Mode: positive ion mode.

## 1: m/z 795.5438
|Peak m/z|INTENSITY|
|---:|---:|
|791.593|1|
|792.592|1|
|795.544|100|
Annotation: Best ion formula, uncertain: C39H80NaO14+. Another ion of the same compound would help confirm this. Elutes at 4.8 min.

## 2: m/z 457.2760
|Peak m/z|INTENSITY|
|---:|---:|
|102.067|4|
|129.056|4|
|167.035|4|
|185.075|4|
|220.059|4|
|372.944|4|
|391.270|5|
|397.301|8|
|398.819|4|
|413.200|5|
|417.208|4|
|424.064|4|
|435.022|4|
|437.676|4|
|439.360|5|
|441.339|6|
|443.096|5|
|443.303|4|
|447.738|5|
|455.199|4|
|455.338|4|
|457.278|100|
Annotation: Best ion formula, uncertain: C22H42NaO8+. Another ion of the same compound would help confirm this. Elutes at 4.5 min.

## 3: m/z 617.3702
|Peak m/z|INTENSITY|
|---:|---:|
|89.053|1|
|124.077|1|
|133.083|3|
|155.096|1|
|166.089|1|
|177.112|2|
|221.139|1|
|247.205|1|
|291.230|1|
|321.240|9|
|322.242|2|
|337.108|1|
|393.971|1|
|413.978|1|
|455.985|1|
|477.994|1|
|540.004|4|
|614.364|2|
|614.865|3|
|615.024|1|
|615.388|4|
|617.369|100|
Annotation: Best ion formula, uncertain: C28H57O14+. This scan alone may not settle the call. Elutes at 4.6 min.

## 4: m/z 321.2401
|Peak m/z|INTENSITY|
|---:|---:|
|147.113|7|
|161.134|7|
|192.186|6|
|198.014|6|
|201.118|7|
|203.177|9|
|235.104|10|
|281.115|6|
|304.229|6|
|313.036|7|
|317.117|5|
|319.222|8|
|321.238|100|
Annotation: Best ion formula, uncertain: C20H33O3+. This scan alone may not settle the call. Elutes at 4.5 min.

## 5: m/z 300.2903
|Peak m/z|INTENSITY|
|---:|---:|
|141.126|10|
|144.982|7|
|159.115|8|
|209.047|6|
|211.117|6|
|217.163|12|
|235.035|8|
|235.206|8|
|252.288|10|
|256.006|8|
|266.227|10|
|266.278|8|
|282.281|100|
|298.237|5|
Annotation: The ion is C18H38NO2+. Elutes at 4.3 min.

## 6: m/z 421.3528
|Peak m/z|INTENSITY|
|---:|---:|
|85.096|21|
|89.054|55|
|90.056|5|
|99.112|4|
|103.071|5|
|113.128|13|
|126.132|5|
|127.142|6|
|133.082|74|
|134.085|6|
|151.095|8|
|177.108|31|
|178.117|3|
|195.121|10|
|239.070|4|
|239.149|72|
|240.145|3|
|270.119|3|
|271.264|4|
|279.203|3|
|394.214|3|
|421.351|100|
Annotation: The ion is C23H49O6+. This scan alone may not settle the call. Much of the strong signal is not assigned to this ion. Elutes at 4.9 min.

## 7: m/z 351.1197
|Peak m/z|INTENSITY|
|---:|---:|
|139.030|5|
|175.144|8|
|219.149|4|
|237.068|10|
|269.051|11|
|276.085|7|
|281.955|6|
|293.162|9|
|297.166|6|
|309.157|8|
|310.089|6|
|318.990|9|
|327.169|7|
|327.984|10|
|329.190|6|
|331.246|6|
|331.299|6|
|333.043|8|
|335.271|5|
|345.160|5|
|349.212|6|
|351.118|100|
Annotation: The ion is C19H20NaO5+. Another ion of the same compound would help confirm this. Elutes at 4.3 min.

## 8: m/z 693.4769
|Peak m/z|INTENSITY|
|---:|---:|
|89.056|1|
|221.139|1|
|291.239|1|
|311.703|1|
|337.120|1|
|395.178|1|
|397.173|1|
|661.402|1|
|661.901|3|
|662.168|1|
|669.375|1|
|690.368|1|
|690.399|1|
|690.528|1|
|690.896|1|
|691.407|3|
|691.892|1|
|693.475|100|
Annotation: Best ion formula, uncertain: C34H70NaO12+. This scan alone may not settle the call. Elutes at 4.6 min.

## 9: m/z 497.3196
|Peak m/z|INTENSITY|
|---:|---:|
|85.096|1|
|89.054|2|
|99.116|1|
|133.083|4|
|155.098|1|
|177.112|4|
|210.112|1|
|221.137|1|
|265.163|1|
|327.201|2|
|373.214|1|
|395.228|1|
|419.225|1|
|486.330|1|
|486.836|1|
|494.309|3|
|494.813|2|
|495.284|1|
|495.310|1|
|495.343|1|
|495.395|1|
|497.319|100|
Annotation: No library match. Formula: undetermined. Low-mass fragments fit 99.116 C7H15+. Elutes at 4.8 min.

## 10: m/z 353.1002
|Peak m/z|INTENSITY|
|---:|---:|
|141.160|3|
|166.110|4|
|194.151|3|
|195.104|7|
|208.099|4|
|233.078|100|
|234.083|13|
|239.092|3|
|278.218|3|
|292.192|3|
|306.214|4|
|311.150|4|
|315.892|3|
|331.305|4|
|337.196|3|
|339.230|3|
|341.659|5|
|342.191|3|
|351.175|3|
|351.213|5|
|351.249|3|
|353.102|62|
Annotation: Ion C18H18NaO6+, likely [M+Na]+ of C18H18O6; structure open. This scan alone may not settle the call. Elutes at 4.3 min.
Ranked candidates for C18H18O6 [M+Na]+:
  14% 4-(2-hydroxybenzoyl)oxybutyl 2-hydroxybenzoate, O=C(OCCCCOC(=O)c1ccccc1O)c1ccccc1O (in silico)
  5% 3-(2-hydroxybenzoyl)oxybutyl 2-hydroxybenzoate, CC(CCOC(=O)c1ccccc1O)OC(=O)c1ccccc1O
  81% none of these

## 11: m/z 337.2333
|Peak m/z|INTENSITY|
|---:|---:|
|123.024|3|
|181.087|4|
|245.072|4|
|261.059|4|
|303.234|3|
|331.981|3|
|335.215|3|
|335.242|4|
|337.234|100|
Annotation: Best ion formula, uncertain: C18H34NaO4+. This scan alone may not settle the call. Elutes at 4.3 min.

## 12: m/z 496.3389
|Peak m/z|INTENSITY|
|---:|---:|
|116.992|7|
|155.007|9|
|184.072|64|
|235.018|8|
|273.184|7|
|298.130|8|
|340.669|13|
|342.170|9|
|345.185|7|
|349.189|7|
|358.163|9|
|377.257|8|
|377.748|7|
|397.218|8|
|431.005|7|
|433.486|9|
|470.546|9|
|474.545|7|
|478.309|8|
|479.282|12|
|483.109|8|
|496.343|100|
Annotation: Best ion formula, uncertain: C24H51NO7P+. Elutes at 4.4 min.

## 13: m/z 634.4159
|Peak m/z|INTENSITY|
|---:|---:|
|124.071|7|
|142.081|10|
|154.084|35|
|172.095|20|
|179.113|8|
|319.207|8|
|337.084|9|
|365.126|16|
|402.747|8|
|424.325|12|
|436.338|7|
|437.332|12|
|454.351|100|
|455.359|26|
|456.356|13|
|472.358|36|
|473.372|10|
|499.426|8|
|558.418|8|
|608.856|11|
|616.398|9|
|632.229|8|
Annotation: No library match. Formula: undetermined. Mass differences fit C6H10O5 to 472.358, C6H12O6 to 454.351. Elutes at 4.5 min.

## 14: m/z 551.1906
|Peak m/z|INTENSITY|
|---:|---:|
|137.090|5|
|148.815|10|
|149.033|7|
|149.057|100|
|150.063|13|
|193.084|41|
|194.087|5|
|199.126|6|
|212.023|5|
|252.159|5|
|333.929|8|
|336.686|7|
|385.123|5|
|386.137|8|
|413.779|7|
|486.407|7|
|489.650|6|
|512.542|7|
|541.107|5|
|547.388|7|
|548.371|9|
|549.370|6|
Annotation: Ion C30H31O10+, likely [M+H]+ of C30H30O10; structure open. Likely class: Benzene and substituted derivatives. This scan alone may not settle the call. Elutes at 4.5 min.
Ranked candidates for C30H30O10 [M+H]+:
  19% O=C(OCCOCCOC(=O)c1ccccc1C(=O)OCCOCCOC(=O)c1ccccc1)c1ccccc1 (in silico)
  81% none of these

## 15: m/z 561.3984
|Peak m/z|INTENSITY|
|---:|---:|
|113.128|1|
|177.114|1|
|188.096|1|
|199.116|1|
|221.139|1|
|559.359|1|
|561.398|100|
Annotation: Best ion formula, uncertain: C28H58NaO9+. This scan alone may not settle the call. Elutes at 4.7 min.

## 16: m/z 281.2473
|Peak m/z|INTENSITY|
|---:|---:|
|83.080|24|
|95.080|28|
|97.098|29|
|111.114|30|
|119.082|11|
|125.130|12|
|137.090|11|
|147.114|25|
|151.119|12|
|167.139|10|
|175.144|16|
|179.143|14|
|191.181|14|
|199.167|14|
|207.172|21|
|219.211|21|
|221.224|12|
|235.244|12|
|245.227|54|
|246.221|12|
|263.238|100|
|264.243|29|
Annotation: The ion is C18H33O2+. Elutes at 4.5 min.

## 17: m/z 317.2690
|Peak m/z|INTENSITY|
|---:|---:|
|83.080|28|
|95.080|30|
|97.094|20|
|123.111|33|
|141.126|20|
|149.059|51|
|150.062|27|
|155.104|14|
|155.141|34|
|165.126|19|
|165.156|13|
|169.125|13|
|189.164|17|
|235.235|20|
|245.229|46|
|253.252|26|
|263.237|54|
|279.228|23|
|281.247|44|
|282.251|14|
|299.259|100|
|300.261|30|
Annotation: Ion C18H37O4+, likely [M+H]+ of C18H36O4; structure open. Much of the strong signal is not assigned to this ion. Elutes at 4.2 min.

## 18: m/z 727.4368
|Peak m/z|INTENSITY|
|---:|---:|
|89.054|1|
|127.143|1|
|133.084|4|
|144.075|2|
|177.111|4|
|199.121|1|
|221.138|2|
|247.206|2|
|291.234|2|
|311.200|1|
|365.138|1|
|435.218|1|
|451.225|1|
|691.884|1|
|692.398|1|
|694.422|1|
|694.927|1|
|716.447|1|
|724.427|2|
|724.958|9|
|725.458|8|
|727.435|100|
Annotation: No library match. Formula: undetermined. Mass differences fit H2O + NH3 to 692.398. Low-mass fragments fit 144.075 C5H10N3O2+. Elutes at 4.6 min.

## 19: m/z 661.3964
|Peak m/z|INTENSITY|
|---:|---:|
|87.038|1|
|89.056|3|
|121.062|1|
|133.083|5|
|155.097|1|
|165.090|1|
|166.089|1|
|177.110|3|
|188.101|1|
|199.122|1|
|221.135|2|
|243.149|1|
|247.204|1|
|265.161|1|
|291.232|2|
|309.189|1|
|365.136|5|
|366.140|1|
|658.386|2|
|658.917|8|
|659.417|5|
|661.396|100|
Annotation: Best ion formula, uncertain: C30H61O15+. Elutes at 4.6 min.

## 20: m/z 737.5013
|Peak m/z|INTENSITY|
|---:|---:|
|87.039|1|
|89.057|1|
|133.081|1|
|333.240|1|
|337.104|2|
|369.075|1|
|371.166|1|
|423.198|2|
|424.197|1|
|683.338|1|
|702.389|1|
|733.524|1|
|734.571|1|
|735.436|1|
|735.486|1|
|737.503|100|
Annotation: Best ion formula, uncertain: C36H74NaO13+. This scan alone may not settle the call. Elutes at 4.7 min.

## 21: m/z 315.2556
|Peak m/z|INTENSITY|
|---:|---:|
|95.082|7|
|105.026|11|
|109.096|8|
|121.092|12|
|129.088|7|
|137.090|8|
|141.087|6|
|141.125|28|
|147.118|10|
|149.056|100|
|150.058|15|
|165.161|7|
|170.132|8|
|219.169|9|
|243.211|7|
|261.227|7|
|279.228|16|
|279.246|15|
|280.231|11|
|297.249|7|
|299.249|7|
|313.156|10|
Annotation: Best ion formula, uncertain: C18H35O4+. This scan alone may not settle the call. Much of the strong signal is not assigned to this ion. Elutes at 4.3 min.

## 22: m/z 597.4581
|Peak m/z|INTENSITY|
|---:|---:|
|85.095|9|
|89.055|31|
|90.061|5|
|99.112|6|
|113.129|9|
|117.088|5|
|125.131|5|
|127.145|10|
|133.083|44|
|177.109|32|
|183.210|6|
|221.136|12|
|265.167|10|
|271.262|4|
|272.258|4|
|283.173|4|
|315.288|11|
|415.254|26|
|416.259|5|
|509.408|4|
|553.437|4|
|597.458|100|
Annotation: Ion C31H65O10+, likely [M+H]+ of C31H64O10; structure open. Elutes at 4.8 min.

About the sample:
Organism or sample type: Homo sapiens
Mass spectrometer: maXis
Sample: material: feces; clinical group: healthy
Data set: DrugMetabolism
Repository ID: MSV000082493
